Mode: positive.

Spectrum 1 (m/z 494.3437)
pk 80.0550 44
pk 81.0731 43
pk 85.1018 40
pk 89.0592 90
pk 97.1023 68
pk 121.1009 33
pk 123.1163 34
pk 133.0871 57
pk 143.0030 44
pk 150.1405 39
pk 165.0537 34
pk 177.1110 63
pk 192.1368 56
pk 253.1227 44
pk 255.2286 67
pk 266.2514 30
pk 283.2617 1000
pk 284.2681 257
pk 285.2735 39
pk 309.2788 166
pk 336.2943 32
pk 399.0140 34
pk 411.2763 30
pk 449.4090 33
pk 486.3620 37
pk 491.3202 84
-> Ion formula probably C26H49NNaO6+. A better scan would help confirm this. Retention 7.5 min.
Assigned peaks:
- 85.1018: C6H13+
- 283.2617: C18H35O2+
- 309.2788: C20H37O2+ loss of C6H12NNaO4

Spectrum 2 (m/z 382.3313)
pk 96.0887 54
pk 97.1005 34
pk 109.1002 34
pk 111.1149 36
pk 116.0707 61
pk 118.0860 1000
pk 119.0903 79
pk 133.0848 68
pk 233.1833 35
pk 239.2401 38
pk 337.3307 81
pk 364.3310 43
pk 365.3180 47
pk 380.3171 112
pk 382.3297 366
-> Tentatively the lipid FA 18:1 amide of norvaline (C23H43NO3, [M+H]+). A better scan would help confirm this. Retention 7.5 min.
Assigned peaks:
- 116.0707: C5H10NO2+
- 118.0860: C5H12NO2+
- 382.3297: C23H44NO3+ (precursor)

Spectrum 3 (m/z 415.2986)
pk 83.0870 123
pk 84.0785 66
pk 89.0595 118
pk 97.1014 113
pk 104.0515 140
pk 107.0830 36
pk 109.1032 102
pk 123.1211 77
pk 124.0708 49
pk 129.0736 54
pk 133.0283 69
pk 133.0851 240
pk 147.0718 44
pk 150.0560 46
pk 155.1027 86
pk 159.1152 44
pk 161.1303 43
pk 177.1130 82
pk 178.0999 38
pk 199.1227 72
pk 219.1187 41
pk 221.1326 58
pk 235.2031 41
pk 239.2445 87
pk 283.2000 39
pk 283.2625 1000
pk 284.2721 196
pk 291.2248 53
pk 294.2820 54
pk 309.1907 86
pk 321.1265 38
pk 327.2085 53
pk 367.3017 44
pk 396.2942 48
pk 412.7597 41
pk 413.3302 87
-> Fragments with one fitting formula: 97.1014 C7H13+, 89.0595 C4H9O2+. No formula scored well. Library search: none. Retention 7.4 min.

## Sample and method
Source: Homo sapiens
MS platform: maXis impact HD
Study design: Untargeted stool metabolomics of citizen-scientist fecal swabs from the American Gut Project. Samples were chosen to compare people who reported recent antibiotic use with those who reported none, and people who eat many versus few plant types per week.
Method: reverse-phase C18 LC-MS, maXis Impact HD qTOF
Extract: 90% ethanol-water
Material: stool (fecal swab)
Project: American Gut Phase 1 - Metabolomics
